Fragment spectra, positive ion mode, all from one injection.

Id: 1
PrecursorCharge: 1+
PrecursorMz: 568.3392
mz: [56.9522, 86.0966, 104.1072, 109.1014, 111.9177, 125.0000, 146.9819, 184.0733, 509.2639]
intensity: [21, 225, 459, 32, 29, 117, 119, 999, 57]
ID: Likely the lipid LPC 22:6 (C30H50NO7P, [M+H]+). Confidence 0.82. Elutes at 419 s.
Assigned peaks: 184.0733 C5H15NO4P+ | 125.0000 C2H6O4P+ | 104.1072 C5H14NO+ | 86.0966 C5H12N+

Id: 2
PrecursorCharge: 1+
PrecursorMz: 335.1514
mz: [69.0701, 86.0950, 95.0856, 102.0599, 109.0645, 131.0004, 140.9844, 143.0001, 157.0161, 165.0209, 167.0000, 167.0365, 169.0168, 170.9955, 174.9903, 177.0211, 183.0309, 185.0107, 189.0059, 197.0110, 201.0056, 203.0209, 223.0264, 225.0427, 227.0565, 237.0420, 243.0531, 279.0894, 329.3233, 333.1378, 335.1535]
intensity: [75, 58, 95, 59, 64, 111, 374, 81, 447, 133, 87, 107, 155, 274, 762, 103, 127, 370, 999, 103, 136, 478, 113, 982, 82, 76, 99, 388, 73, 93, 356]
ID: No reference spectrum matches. Formula: undetermined. Precursor loses C4H8 to 279.0894. Small ions: 95.0856 C7H11+, 69.0701 C5H9+. Elutes at 441 s.

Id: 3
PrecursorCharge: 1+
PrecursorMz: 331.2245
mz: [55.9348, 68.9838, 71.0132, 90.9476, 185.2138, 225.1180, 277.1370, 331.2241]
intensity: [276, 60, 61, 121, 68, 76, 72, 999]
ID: Best ion formula, uncertain: C19H32NaO3+. This ion alone may not settle the call. Elutes at 439 s.

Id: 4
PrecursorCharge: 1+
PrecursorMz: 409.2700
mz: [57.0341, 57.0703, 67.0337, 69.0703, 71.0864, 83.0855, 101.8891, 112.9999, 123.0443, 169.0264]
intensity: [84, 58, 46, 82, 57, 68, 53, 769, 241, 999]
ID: Likely formula C20H41O6P ([M+H]+, ion C20H42O6P+). Confidence 0.87. Elutes at 441 s.
Assigned peaks: 169.0264 C4H10O5P+ | 123.0443 C7H7O2+ | 112.9999 CH6O4P+ | 83.0855 C6H11+ | 71.0864 C5H11+ | 69.0703 C5H9+ | 57.0703 C4H9+ | 57.0341 C3H5O+
Ranked candidates for C20H41O6P [M+H]+: CCCCCCCCCCCCCCCC1OCC(COP(=O)(O)OC)O1 (in silico), p=19% | something else, p=81%

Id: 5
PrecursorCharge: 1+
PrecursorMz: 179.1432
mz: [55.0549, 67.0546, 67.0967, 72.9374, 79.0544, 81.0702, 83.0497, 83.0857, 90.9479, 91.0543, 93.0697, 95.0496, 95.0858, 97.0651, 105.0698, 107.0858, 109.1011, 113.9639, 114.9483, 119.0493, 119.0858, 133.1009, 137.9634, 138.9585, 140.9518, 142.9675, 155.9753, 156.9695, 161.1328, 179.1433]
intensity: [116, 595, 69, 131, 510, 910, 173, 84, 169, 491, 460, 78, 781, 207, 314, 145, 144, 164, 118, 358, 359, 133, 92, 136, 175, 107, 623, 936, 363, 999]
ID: The ion is C12H19O+. Confidence 1.00. Elutes at 442 s.
Assigned peaks: 179.1433 precursor | 161.1328 C12H17+ loss of H2O | 133.1009 C10H13+ loss of C2H6O | 119.0858 C9H11+ loss of C3H8O | 109.1011 C8H13+ loss of C4H6O | 107.0858 C8H11+ loss of C4H8O | 105.0698 C8H9+ loss of C4H10O | 97.0651 C6H9O+ loss of C6H10 | 95.0858 C7H11+ loss of C5H8O | 95.0496 C6H7O+ loss of C6H12 | 93.0697 C7H9+ loss of C5H10O | 91.0543 C7H7+ loss of C5H12O | 83.0857 C6H11+ loss of C6H8O | 83.0497 C5H7O+ loss of C7H12 | 81.0702 C6H9+ loss of C6H10O | 79.0544 C6H7+ | 67.0546 C5H7+ | 55.0549 C4H7+

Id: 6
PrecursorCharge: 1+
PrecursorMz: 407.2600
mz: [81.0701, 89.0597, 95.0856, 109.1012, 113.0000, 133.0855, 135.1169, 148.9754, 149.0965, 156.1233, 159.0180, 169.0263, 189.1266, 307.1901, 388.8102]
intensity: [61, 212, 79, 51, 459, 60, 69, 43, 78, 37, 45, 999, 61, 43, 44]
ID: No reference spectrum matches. Formula: undetermined. Small ions: 149.0965 C10H13O+, 135.1169 C10H15+, 109.1012 C8H13+, 95.0856 C7H11+, 89.0597 C4H9O2+, 81.0701 C6H9+. Elutes at 421 s.

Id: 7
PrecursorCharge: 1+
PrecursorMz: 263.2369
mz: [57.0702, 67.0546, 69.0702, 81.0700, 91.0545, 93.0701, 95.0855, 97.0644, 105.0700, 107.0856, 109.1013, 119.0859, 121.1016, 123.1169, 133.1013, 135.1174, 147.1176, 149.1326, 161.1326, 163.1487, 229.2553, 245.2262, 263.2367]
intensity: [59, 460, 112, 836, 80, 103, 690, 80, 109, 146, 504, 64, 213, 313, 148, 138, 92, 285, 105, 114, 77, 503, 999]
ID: The ion is C18H31O+. Likely class: Fatty Acyls. Confidence 1.00. Elutes at 437 s.
Assigned peaks: 263.2367 precursor | 245.2262 C18H29+ loss of H2O | 163.1487 C12H19+ | 161.1326 C12H17+ | 149.1326 C11H17+ | 147.1176 C11H15+ | 135.1174 C10H15+ | 133.1013 C10H13+ | 123.1169 C9H15+ | 121.1016 C9H13+ | 119.0859 C9H11+ | 109.1013 C8H13+ | 107.0856 C8H11+ | 105.0700 C8H9+ | 97.0644 C6H9O+ | 95.0855 C7H11+ | 93.0701 C7H9+ | 91.0545 C7H7+ | 81.0700 C6H9+ | 69.0702 C5H9+ | 67.0546 C5H7+ | 57.0702 C4H9+

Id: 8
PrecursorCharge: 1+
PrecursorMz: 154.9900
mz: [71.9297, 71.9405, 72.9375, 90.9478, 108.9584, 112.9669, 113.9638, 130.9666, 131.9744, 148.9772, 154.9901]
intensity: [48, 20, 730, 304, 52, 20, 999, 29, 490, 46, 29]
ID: Reads as inorganic or metal-containing ion. Confidence 0.80. Elutes at 422 s.

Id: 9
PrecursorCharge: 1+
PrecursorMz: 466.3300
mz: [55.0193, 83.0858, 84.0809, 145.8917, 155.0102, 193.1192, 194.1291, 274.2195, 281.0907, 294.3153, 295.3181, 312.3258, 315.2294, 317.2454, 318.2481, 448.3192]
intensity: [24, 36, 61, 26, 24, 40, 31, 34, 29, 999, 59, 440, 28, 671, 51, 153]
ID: Best ion formula, uncertain: C23H49NO6P+. This scan alone may not settle the call. Confidence 0.62. Elutes at 416 s.
Assigned peaks: 448.3192 C23H47NO5P+ loss of H2O | 312.3258 C20H42NO+ | 294.3153 C20H40N+ | 84.0809 C5H10N+

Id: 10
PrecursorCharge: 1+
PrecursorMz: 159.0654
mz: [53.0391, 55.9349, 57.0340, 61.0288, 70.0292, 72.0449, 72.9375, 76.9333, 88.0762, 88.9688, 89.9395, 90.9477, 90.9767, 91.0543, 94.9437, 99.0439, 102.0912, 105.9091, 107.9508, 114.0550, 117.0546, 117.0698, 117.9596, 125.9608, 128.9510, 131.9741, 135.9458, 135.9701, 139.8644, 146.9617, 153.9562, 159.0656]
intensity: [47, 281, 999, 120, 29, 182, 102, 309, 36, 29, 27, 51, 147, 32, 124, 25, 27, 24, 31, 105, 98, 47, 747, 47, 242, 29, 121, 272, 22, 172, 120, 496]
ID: Likely formula C7H10O4 ([M+H]+, ion C7H11O4+). Elutes at 424 s.

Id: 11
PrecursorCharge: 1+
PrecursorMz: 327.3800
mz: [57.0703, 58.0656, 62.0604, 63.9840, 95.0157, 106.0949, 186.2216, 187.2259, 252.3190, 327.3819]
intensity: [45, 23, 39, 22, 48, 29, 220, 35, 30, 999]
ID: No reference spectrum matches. Formula: undetermined. Small ions: 62.0604 C2H8NO+, 58.0656 C3H8N+, 57.0703 C4H9+. Elutes at 420 s.

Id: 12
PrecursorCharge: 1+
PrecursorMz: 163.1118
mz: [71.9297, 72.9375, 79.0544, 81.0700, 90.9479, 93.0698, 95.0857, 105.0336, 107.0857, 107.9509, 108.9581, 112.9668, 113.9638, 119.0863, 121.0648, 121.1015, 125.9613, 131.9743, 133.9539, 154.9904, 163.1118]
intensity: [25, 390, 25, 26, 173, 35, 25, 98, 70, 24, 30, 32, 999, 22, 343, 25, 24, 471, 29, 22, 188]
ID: Best ion formula, uncertain: C11H15O+. Some main peaks are unassigned, so the spectrum may be mixed. Elutes at 418 s.

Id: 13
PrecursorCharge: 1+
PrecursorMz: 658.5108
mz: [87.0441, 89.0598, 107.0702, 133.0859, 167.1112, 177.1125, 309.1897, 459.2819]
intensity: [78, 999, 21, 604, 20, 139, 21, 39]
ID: Likely formula C33H68O11 ([M+NH4]+, ion C33H72NO11+). Likely class: Organooxygen compounds. Confidence 0.78. Elutes at 431 s.
Assigned peaks: 177.1125 C8H17O4+ | 133.0859 C6H13O3+ | 89.0598 C4H9O2+ | 87.0441 C4H7O2+
Ranked candidates for C33H68O11 [M+NH4]+: C13-Alcohol-10-ethoxylate, CCCCCCCCCCCCCOCCOCCOCCOCCOCCOCCOCCOCCOCCOCCO, p=23% | CCCCCCCCCCCC(C)OCCOCCOCCOCCOCCOCCOCCOCCOCCOCCO, p=20% | CC(C)CCCCCCCCCCOCCOCCOCCOCCOCCOCCOCCOCCOCCOCCO, p=5% | something else, p=52%

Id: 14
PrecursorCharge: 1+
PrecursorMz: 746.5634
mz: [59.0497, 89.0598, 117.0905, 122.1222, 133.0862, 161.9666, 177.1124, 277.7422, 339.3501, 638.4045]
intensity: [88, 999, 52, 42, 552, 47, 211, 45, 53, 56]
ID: Likely formula C37H76O13 ([M+NH4]+, ion C37H80NO13+). Likely class: Organooxygen compounds. Confidence 0.86. Elutes at 429 s.
Assigned peaks: 177.1124 C8H17O4+ | 161.9666 C3NO7+ | 133.0862 C6H13O3+ | 117.0905 C6H13O2+ | 89.0598 C4H9O2+ | 59.0497 C3H7O+
Ranked candidates for C37H76O13 [M+NH4]+: CCCCCCCCCCCCCOCCOCCOCCOCCOCCOCCOCCOCCOCCOCCOCCOCCO, p=46% | CC(C)CCCCCCCCCCOCCOCCOCCOCCOCCOCCOCCOCCOCCOCCOCCOCCO, p=4% | something else, p=50%

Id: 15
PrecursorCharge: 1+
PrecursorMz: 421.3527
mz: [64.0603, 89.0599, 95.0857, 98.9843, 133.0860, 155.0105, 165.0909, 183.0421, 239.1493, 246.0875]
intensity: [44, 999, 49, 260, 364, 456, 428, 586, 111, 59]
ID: Best ion formula, uncertain: C23H49O6+. This ion alone may not settle the call. Confidence 0.75. Elutes at 438 s.
Assigned peaks: 239.1493 C10H23O6+ | 165.0909 C10H13O2+ | 95.0857 C7H11+

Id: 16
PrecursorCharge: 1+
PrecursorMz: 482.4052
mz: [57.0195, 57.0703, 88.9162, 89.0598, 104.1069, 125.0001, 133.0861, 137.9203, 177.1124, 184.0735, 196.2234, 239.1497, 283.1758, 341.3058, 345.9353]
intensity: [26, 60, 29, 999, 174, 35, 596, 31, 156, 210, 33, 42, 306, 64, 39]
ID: Likely formula C25H52O7 ([M+NH4]+, ion C25H56NO7+). Confidence 0.75. Elutes at 434 s.
Assigned peaks: 283.1758 C12H27O7+ | 239.1497 C10H23O6+ | 57.0703 C4H9+
Ranked candidates for C25H52O7 [M+NH4]+: CCCCCCCCCCCCCOCCOCCOCCOCCOCCOCCO, p=12% | CCCCCCCCCCCC(C)OCCOCCOCCOCCOCCOCCO (in silico), p=6% | CCCCCCCC(CCCCC)OCCOCCOCCOCCOCCOCCO, p=4% | something else, p=78%

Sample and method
Source: Mus musculus
Instrument: Q Exactive
Extract: methanol-water (1:1)
Method: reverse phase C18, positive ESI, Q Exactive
Project: ABX 3D Mouse Plates 1-16
